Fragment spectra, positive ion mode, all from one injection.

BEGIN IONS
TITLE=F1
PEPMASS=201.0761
57.035 5 C3H5O+
69.035 3
72.082 7
73.029 11 C3H5O2+
73.066 100 C4H9O+
74.069 5
83.050 16 C5H7O+
85.029 5 C4H5O2+
85.066 4
86.061 4
87.045 6 C4H7O2+
99.045 3
101.024 99 C4H5O3+
101.060 99 C5H9O2+
102.027 4
102.064 5
109.029 12 C6H5O2+ loss of C3H8O3
111.045 36 C6H7O2+ loss of C3H6O3
113.060 6 C6H9O2+ loss of C3H4O3
126.128 4
127.039 4 C6H7O3+ loss of C3H6O2
129.055 71 C6H9O3+ loss of C3H4O2
130.059 5
139.076 28 C8H11O2+ loss of CH2O3
140.079 4
141.091 23
155.070 9 C8H11O3+ loss of CH2O2
156.048 5
160.061 7
171.149 3
179.023 3
181.086 4
184.076 4
199.095 3
199.144 6
201.076 14 precursor
END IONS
Tentative composition C9H13O5+. Observed at 3.3 min.

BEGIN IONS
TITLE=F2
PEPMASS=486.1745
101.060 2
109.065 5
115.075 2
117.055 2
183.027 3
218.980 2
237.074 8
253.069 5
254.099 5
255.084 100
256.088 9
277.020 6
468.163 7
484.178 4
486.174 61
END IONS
Candidate ion formulas, none certain: C23H29NNaO9+ (score 0.26, explains 84%). Observed at 3.3 min.

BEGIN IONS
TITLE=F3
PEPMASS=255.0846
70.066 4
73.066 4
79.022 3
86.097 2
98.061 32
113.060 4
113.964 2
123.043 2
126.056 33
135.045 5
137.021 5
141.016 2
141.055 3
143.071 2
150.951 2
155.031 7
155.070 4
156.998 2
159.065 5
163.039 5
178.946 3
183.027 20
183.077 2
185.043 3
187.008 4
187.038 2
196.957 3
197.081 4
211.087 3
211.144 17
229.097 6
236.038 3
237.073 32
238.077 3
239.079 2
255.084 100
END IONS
Fragments with one fitting formula: 143.071 C7H11O3+, 126.056 C6H8NO2+, 113.060 C6H9O2+, 98.061 C5H8NO+, 73.066 C4H9O+, 70.066 C4H8N+. Observed at 3.3 min.

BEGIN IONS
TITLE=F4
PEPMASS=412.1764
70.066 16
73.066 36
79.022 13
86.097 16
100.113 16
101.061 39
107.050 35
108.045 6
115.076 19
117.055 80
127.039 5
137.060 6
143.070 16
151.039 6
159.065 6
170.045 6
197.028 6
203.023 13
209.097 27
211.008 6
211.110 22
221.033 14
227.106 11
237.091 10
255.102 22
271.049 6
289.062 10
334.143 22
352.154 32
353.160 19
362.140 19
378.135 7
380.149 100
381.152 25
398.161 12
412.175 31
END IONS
Precursor loses C8H13NO5 to 209.097. Fragments with one fitting formula: 117.055 C5H9O3+, 115.076 C6H11O2+, 108.045 C6H6NO+, 107.050 C7H7O+, 101.061 C5H9O2+, 100.113 C6H14N+, 86.097 C5H12N+, 70.066 C4H8N+. Candidate ion formulas, none certain: C23H26NO6+ (score 0.40, explains 77%). Observed at 3.3 min.

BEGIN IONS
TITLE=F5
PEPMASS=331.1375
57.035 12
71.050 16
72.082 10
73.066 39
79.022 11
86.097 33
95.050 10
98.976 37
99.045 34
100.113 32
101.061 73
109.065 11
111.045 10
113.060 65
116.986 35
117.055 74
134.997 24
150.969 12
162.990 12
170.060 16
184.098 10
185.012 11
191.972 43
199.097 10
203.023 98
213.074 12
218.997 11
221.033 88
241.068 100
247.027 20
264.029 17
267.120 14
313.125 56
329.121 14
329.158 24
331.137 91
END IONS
Fragments with one fitting formula: 117.055 C5H9O3+, 113.060 C6H9O2+, 111.045 C6H7O2+, 109.065 C7H9O+, 101.061 C5H9O2+, 100.113 C6H14N+, 99.045 C5H7O2+, 95.050 C6H7O+, 86.097 C5H12N+, 73.066 C4H9O+, 71.050 C4H7O+. Observed at 3.3 min.

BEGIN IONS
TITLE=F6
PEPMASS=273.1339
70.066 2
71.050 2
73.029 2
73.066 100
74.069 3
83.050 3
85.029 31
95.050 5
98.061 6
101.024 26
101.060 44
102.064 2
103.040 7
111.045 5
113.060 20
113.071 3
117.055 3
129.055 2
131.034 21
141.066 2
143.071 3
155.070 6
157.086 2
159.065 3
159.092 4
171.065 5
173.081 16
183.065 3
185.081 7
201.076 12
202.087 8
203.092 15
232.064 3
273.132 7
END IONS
Candidate ion formulas, none certain: C13H21O6+ (score 0.67, explains 90%). The first would be C13H20O6 as [M+H]+. Assuming C13H21O6+: main product ions: 203.092 C9H15O5+, 201.076 C9H13O5+, 185.081 C9H13O4+, 173.081 C8H13O4+, 171.065 C8H11O4+, 155.070 C8H11O3+, 131.034 C5H7O4+, 113.060 C6H9O2+, 111.045 C6H7O2+, 103.040 C4H7O3+, 101.060 C5H9O2+, 101.024 C4H5O3+, 95.050 C6H7O+, 85.029 C4H5O2+, 73.066 C4H9O+. Observed at 3.3 min.

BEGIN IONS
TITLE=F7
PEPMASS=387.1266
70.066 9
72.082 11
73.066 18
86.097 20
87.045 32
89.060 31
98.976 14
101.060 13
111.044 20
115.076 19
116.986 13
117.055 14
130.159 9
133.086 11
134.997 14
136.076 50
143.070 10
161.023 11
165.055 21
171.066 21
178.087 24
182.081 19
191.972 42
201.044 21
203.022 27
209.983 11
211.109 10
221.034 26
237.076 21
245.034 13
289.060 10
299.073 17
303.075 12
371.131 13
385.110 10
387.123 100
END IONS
Fragments with one fitting formula: 133.086 C6H13O3+, 130.159 C8H20N+, 117.055 C5H9O3+, 115.076 C6H11O2+, 111.044 C6H7O2+, 101.060 C5H9O2+, 89.060 C4H9O2+, 87.045 C4H7O2+, 86.097 C5H12N+, 73.066 C4H9O+, 72.082 C4H10N+, 70.066 C4H8N+. Observed at 3.3 min.

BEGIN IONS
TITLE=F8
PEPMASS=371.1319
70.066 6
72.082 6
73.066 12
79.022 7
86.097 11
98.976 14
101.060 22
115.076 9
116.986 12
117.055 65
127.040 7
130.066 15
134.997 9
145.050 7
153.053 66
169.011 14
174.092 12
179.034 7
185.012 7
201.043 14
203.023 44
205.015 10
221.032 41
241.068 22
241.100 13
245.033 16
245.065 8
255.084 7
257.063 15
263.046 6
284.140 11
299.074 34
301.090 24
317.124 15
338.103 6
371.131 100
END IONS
Fragments with one fitting formula: 130.066 C9H8N+, 127.040 C6H7O3+, 117.055 C5H9O3+, 115.076 C6H11O2+, 101.060 C5H9O2+, 86.097 C5H12N+, 72.082 C4H10N+, 70.066 C4H8N+. Observed at 3.3 min.

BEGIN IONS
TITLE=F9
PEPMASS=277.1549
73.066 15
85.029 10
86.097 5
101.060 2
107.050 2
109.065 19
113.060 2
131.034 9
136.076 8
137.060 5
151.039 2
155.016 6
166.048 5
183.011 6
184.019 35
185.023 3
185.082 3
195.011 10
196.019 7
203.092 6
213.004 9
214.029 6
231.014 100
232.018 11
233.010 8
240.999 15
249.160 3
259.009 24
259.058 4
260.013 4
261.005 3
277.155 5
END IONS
The ion is C15H21N2O3+. This scan alone may not settle the call. Some main peaks are unassigned, so the spectrum may be mixed. Observed at 3.3 min.

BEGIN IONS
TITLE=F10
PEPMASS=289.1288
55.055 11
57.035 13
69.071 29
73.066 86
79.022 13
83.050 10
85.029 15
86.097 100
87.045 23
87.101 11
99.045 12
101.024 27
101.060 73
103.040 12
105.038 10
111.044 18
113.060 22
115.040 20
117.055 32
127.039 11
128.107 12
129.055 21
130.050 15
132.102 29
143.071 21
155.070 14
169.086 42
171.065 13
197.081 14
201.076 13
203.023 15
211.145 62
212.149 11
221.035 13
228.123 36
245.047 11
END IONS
Precursor loses C6H10O4 to 143.071. Fragments with one fitting formula: 132.102 C6H14NO2+, 130.050 C5H8NO3+, 129.055 C6H9O3+, 128.107 C7H14NO+, 127.039 C6H7O3+, 117.055 C5H9O3+, 115.040 C5H7O3+, 113.060 C6H9O2+, 111.044 C6H7O2+, 103.040 C4H7O3+, 101.060 C5H9O2+, 101.024 C4H5O3+, 99.045 C5H7O2+, 87.045 C4H7O2+, 86.097 C5H12N+, 85.029 C4H5O2+, 73.066 C4H9O+. Candidate ion formulas, none certain: C14H17N4O3+ (score 0.30, explains 85%). Observed at 3.3 min.

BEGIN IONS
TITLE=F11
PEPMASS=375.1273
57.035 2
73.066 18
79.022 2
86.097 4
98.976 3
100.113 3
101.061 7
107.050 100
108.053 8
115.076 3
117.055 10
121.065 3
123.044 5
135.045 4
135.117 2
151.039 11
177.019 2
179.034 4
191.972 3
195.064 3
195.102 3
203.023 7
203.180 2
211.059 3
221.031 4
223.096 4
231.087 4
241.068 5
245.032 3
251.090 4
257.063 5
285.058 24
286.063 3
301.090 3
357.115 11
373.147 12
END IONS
Fragments with one fitting formula: 117.055 C5H9O3+, 107.050 C7H7O+, 101.061 C5H9O2+, 73.066 C4H9O+. Candidate ion formulas, none certain: C15H20N4NaO6+ (score 0.08, explains 81%). Observed at 3.3 min.

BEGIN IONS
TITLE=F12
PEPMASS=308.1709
55.055 6 C4H7+
69.034 5 C4H5O+
73.066 100 C4H9O+
79.022 16
85.065 6 C5H9O+
101.024 30 C4H5O3+
101.060 72 C5H9O2+
102.064 5
103.040 7 C4H7O3+
113.060 15 C6H9O2+
114.092 19
117.055 20 C5H9O3+
120.081 6
121.065 5 C8H9O+
123.048 5
129.019 13 C5H5O4+
129.055 10 C6H9O3+
131.034 6 C5H7O4+
131.071 13 C6H11O3+
141.055 8 C7H9O3+
143.071 10 C7H11O3+
145.086 5 C7H13O3+
155.070 9 C8H11O3+
159.065 10 C7H11O4+
173.081 8 C8H13O4+
175.959 5
183.066 12
201.076 53
202.080 6
217.011 6
221.079 6
225.112 5 C12H17O4+ loss of CH9NO3
237.959 5
273.133 68 C13H21O6+ loss of H2O + NH3
274.137 11
275.112 5
END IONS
Tentative composition C13H26NO7+. Observed at 3.3 min.

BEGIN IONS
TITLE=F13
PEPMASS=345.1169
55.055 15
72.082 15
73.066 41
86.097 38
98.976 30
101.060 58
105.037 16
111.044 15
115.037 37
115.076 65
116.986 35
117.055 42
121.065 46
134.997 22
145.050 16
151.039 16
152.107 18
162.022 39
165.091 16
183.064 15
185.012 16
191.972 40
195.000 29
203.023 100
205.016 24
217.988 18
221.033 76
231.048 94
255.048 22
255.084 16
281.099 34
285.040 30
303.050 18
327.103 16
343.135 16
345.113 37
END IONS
Precursor loses C6H10O5 to 183.064. Fragments with one fitting formula: 121.065 C8H9O+, 117.055 C5H9O3+, 115.076 C6H11O2+, 111.044 C6H7O2+, 101.060 C5H9O2+, 86.097 C5H12N+, 73.066 C4H9O+. Observed at 3.3 min.

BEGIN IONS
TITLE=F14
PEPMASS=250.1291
69.071 2
70.066 8
73.066 20 C4H9O+
86.097 7
87.045 3
101.024 2
101.060 35 C5H9O2+
102.064 3
105.034 3
107.050 9 C7H7O+
113.060 18 C6H9O2+
114.063 3
115.039 7 C5H7O3+
117.055 4
121.029 75 C7H5O2+
122.032 6
131.071 6 C6H11O3+
143.034 7
143.071 10 C7H11O3+
151.039 9 C8H7O3+ loss of C2H13NO3
155.070 12 C8H11O3+ loss of C2H9NO3
179.034 2
183.149 2
187.097 7 C9H15O4+ loss of CH5NO2
197.081 22 C10H13O4+ loss of 2 H2O + NH3
198.085 3
211.058 4
211.144 100
215.092 16 C10H15O5+ loss of H2O + NH3
231.086 2
END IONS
Tentative composition C10H20NO6+. This scan alone may not settle the call. Observed at 3.4 min.

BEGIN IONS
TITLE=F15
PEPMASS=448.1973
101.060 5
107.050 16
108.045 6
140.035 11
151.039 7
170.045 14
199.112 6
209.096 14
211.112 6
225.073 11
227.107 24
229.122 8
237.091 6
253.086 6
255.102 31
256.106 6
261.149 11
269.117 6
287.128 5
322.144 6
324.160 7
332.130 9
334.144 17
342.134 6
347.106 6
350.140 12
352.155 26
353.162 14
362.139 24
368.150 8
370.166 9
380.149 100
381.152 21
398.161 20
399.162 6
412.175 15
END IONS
Probably not a sample metabolite as such: calcium adduct ion, CaC17H34N3O8+. Observed at 3.4 min.

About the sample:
Organism: Fusarium fujikuroi
Mass spectrometer: Q Exactive
Treatment: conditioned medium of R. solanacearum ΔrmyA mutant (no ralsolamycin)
Material: culture extract
Medium: low-nitrogen ICI medium (6 mM NH4NO3)
Project: Fusarium
Keywords: Co-Culture 10% ICI 100% ICI
Repository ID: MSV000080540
